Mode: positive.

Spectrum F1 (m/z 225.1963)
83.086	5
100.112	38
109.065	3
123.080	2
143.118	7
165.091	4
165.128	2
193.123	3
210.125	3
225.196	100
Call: Tentatively Dicyclohexylurea, O=C(NC1CCCCC1)NC1CCCCC1 (C13H24N2O, [M+H]+). (p = 0.69). It comes off at 506 s.
Annotated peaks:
83.086 C6H11+
100.112 C6H14N+
109.065 C7H9O+
123.080 C8H11O+
143.118 C7H15N2O+ loss of C6H10
165.128 C11H17O+ loss of C2H8N2
225.196 C13H25N2O+ precursor
Ranked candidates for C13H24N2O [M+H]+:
0.69 Dicyclohexylurea, O=C(NC1CCCCC1)NC1CCCCC1
0.31 none of these

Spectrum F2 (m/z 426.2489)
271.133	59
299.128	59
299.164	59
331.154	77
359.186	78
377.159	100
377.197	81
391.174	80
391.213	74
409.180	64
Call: Likely formula C22H32O7 ([M+NH4]+, ion C22H36NO7+). (p = 0.98). It comes off at 510 s.
Annotated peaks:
299.164 C19H23O3+
331.154 C19H23O5+ loss of C3H13NO2
359.186 C21H27O5+ loss of CH9NO2
391.213 C22H31O6+ loss of H2O + NH3

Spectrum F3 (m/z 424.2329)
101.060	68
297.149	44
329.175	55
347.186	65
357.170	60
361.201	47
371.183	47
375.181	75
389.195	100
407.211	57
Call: Likely formula C22H30O7 ([M+NH4]+, ion C22H34NO7+). (p = 0.95). It comes off at 511 s.
Annotated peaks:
101.060 C5H9O2+
297.149 C19H21O3+
329.175 C20H25O4+ loss of C2H9NO3
347.186 C20H27O5+ loss of C2H7NO2
357.170 C21H25O5+ loss of CH9NO2
361.201 C21H29O5+ loss of CH5NO2
375.181 C21H27O6+ loss of CH7NO

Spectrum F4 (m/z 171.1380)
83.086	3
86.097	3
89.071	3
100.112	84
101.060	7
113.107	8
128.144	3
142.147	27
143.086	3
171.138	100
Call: Likely formula C10H18O2 ([M+H]+, ion C10H19O2+). Some main peaks are unassigned, so the spectrum may be mixed. It comes off at 512 s.

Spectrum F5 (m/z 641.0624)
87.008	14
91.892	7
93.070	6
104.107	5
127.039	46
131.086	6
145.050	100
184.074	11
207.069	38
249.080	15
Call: By mass alone: 145.050 C6H9O4+, 131.086 C10H11+, 127.039 C6H7O3+, 104.107 C5H14NO+, 93.070 C7H9+, 87.008 C3H3O3+. It comes off at 512 s.

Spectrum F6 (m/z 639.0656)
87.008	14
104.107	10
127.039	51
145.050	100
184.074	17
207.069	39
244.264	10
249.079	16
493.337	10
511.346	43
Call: By mass alone: 145.050 C6H9O4+, 127.039 C6H7O3+, 104.107 C5H14NO+, 87.008 C3H3O3+. It comes off at 513 s.

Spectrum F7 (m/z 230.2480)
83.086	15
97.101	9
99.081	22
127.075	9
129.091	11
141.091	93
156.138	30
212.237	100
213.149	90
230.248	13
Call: Likely formula C14H31NO ([M+H]+, ion C14H32NO+). Some main peaks are unassigned, so the spectrum may be mixed. It comes off at 517 s.

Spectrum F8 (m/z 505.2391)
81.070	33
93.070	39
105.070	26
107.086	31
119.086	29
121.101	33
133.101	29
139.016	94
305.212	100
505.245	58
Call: By mass alone: 133.101 C10H13+, 121.101 C9H13+, 119.086 C9H11+, 107.086 C8H11+, 105.070 C8H9+, 93.070 C7H9+, 81.070 C6H9+. It comes off at 517 s.

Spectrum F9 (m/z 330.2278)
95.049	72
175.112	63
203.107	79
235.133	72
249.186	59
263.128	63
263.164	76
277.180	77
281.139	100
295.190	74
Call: Composition C17H32NO5+; not identified further. (p = 1.00). It comes off at 520 s.
Annotated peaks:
95.049 C6H7O+
175.112 C12H15O+
235.133 C14H19O3+ loss of C3H13NO2
249.186 C16H25O2+ loss of CH7NO3
263.164 C16H23O3+ loss of CH9NO2
277.180 C17H25O3+ loss of 2 H2O + NH3
295.190 C17H27O4+ loss of H2O + NH3

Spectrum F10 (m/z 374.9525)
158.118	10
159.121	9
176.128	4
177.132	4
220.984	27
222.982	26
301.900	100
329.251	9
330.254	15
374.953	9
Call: By mass alone: 158.118 C8H16NO2+. Formula candidates: C16H9BrClN2O2+, score 0.21. It comes off at 528 s.

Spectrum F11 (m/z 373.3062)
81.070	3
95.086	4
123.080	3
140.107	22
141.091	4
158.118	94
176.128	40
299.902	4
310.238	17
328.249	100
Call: Ion formula probably C20H41N2O4+. (p = 0.71). It comes off at 529 s.
Annotated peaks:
140.107 C8H14NO+
158.118 C8H16NO2+
176.128 C8H18NO3+
310.238 C18H32NO3+ loss of C2H9NO
328.249 C18H34NO4+ loss of C2H7N

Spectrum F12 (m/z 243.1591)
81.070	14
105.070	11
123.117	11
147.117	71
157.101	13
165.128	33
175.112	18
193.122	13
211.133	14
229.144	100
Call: A weak lead: FA 12:2;O2 methyl ester, C13H22O4, [M+H]+. (p = 0.55). It comes off at 531 s.
Annotated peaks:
81.070 C6H9+
105.070 C8H9+
123.117 C9H15+
147.117 C11H15+ loss of C2H8O4
157.101 C12H13+ loss of CH10O4
165.128 C11H17O+ loss of C2H6O3
175.112 C12H15O+ loss of CH8O3
193.122 C12H17O2+ loss of CH6O2
211.133 C12H19O3+ loss of CH4O
229.144 C12H21O4+ loss of CH2

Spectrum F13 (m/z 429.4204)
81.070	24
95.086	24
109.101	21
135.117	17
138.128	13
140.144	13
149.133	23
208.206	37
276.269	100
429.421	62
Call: Tentatively CC(C)=CCNCCCCN(CC=C(C)C)CC1C(C)=CCC2C(C)(C)CCCC12C or a related isomer (C29H52N2, [M+H]+). (p = 0.51). It comes off at 533 s.
Annotated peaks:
81.070 C6H9+
95.086 C7H11+
109.101 C8H13+
135.117 C10H15+
138.128 C9H16N+
140.144 C9H18N+
149.133 C11H17+
208.206 C14H26N+
276.269 C19H34N+
429.421 C29H53N2+ precursor
Ranked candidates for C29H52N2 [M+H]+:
0.19 CC(C)=CCNCCCCN(CC=C(C)C)CC1C(C)=CCC2C(C)(C)CCCC12C
0.10 CC(C)=CCCC(C)=CCCC(C)=CCNCCCCNCC=C(C)CCC=C(C)C (in silico)
0.71 none of these

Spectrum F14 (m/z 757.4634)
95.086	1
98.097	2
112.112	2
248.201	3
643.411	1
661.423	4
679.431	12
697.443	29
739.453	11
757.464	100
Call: Likely formula C42H64N2O10 ([M+H]+, ion C42H65N2O10+). (p = 0.73). It comes off at 534 s.
Annotated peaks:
98.097 C6H12N+
112.112 C7H14N+
248.201 C16H26NO+
643.411 C40H55N2O5+
661.423 C40H57N2O6+ loss of C2H8O4
679.431 C40H59N2O7+ loss of C2H6O3
697.443 C40H61N2O8+ loss of C2H4O2
739.453 C42H63N2O9+ loss of H2O
757.464 C42H65N2O10+ precursor
Ranked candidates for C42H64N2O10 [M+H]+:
0.05 CNCCNCC1(O)C2OC(=O)C=C2C2C(CC3(O)C2(C)CCC2C3(O)CC3CC(C(C)C4CCCC4)CCC4C(O)CCC2(C=O)C34OC(C)=O)C1O (in silico)
0.03 CNCCNCC1(O)C2OC(=O)C=C2C2C(CC3(OC(C)=O)C2(C)CCC2C3(O)CC3CC(C(C)C4CCCC4)CCC4C(O)CCC2(C=O)C34O)C1O (in silico)
0.03 CNCCNCC1(O)C2OC(=O)C=C2C2C(CC3(O)C2(C)CCC2C3(O)CC3CC(C(C)C4CCCC4)CCC4C(OC(C)=O)CCC2(C=O)C34O)C1O (in silico)
0.89 none of these

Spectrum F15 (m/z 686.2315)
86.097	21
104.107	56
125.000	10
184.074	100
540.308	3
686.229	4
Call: By mass alone: 104.107 C5H14NO+, 86.097 C5H12N+. Possible markers: 104.107 (choline). It comes off at 534 s.

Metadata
Source given for the study: Ocean Environmental Samples
MS platform: Q Exactive
Method: Q Exactive LC-MS
Project: 220420 PlumesBlooms EnvMetabOrbi
